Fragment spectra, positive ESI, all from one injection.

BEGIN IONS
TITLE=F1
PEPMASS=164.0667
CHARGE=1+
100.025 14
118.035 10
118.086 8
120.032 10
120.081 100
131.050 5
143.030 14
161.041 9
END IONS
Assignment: Unassigned. Retention 951 s. Collision energy 35.

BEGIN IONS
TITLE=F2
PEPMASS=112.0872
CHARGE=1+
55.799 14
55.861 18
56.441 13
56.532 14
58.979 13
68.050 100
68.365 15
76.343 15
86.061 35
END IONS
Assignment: C5H10N3+; most likely C5H9N3 as [M+H]+. No structure assigned. Some main peaks are unassigned, so the spectrum may be mixed. Retention 954 s. Collision energy 35.

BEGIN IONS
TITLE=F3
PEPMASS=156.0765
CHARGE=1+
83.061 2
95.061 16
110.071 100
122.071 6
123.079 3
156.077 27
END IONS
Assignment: [M+H]+ of C6H9N3O2; probably histidine, NC(Cc1c[nH]cn1)C(=O)O or a near isomer. Likely class: Carboxylic acids and derivatives. Retention 963 s. Collision energy 35.
Ranked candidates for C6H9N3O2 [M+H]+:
histidine, NC(Cc1c[nH]cn1)C(=O)O (0.48)
other (0.52)
Annotated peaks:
95.061 C5H7N2+ loss of CH3NO2
110.071 C5H8N3+ loss of CH2O2
156.077 C6H10N3O2+ precursor

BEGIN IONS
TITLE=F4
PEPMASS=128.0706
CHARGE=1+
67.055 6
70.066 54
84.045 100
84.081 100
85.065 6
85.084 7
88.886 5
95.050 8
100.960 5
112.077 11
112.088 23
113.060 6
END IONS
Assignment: Tentative composition C6H10NO2+. Retention 969 s. Collision energy 35.
Annotated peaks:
67.055 C5H7+ loss of CH3NO2
70.066 C4H8N+ loss of C2H2O2
84.045 C4H6NO+ loss of C2H4O
84.081 C5H10N+ loss of CO2
85.065 C5H9O+ loss of HNCO

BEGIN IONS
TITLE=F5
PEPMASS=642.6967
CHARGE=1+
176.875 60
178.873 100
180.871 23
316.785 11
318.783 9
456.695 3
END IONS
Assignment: Likely inorganic or metal-containing ion. Retention 975 s. Collision energy 35.

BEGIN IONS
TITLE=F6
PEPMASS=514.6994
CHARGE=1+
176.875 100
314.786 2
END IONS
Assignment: Likely inorganic or metal-containing ion. Retention 978 s. Collision energy 35.

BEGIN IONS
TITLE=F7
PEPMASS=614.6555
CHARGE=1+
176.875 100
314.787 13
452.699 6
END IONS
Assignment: Likely inorganic or metal-containing ion. Retention 978 s. Collision energy 35.

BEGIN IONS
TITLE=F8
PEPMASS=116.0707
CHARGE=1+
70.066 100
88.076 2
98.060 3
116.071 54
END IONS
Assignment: [M+H]+ of C5H9NO2; a weak lead is Proline, O=C(O)C1CCCN1 or something close to it. Likely class: Carboxylic acids and derivatives. Retention 982 s. Collision energy 35.
Ranked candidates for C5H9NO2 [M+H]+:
Proline, O=C(O)C1CCCN1 (0.46)
other (0.54)
Annotated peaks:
70.066 C4H8N+ loss of CH2O2
116.071 C5H10NO2+ precursor

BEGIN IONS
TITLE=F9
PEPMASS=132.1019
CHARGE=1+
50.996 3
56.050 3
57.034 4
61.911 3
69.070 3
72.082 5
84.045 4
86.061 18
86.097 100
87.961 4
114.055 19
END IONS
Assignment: [M+H]+ of C6H13NO2; probably Leucine, CC(C)CC(N)C(=O)O or a near isomer. Likely class: Carboxylic acids and derivatives. Retention 984 s. Collision energy 35.
Ranked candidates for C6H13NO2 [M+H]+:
Leucine, CC(C)CC(N)C(=O)O (0.80)
other (0.20)
Annotated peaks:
72.082 C4H10N+ loss of C2H4O2
84.045 C4H6NO+ loss of C2H8O
86.061 C4H8NO+ loss of C2H6O
86.097 C5H12N+ loss of CH2O2

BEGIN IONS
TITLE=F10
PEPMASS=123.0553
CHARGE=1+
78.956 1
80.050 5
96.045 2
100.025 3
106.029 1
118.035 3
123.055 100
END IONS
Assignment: [M+H]+ of C6H6N2O; a weak lead is Nicotinamide, NC(=O)c1cccnc1 or something close to it. Likely class: Pyridines and derivatives. Retention 988 s. Collision energy 35.
Ranked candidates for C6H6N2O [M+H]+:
Nicotinamide, NC(=O)c1cccnc1 (0.45)
Isonicotinamide, NC(=O)c1ccncc1 (0.04)
other (0.51)
Annotated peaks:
80.050 C5H6N+ loss of HNCO
96.045 C5H6NO+ loss of HCN
106.029 C6H4NO+ loss of NH3
123.055 C6H7N2O+ precursor

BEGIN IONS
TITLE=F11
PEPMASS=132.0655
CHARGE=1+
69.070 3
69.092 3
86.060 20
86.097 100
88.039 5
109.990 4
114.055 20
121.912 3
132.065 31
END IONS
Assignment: C5H10NO3+; most likely C5H9NO3 as [M+H]+. No structure assigned. Some main peaks are unassigned, so the spectrum may be mixed. The spectrum may be mixed. Retention 991 s. Collision energy 35.

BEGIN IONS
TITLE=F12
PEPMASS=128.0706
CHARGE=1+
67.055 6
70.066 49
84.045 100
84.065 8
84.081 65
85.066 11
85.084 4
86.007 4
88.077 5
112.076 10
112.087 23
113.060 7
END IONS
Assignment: Tentative composition C6H10NO2+. Retention 991 s. Collision energy 35.
Annotated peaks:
67.055 C5H7+ loss of CH3NO2
70.066 C4H8N+ loss of C2H2O2
84.045 C4H6NO+ loss of C2H4O
84.081 C5H10N+ loss of CO2
85.066 C5H9O+ loss of HNCO

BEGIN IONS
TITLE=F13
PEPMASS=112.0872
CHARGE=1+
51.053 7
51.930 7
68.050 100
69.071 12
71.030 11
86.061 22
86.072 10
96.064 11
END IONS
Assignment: C5H10N3+; most likely C5H9N3 as [M+H]+. No structure assigned. Retention 994 s. Collision energy 35.
Ranked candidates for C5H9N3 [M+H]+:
Histamine, NCCc1c[nH]cn1 (0.23)
other (0.77)
Annotated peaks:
68.050 C4H6N+ loss of CH4N2
86.072 C3H8N3+ loss of C2H2

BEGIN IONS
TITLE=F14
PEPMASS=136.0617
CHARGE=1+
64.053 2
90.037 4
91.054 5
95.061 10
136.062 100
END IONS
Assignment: Tentative composition C5H6N5+. A better scan would help confirm this. The spectrum may be mixed. Retention 995 s. Collision energy 35.

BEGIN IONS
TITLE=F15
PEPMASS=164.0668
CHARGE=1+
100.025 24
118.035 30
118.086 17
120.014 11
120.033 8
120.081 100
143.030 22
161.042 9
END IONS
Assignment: No annotation. Retention 998 s. Collision energy 35.

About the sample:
Species: Saccharomyces cerevisiae
Mass spectrometer: Thermo Q Exactive Orbitrap
Extract: 80% methanol
Genotype: wild type
Medium: yeast Synthetic Complete Medium
Material: yeast cells
Title: A pathogenic role for histone H3 copper reductase activity in a yeast model of Friedreich’s Ataxia
Accession: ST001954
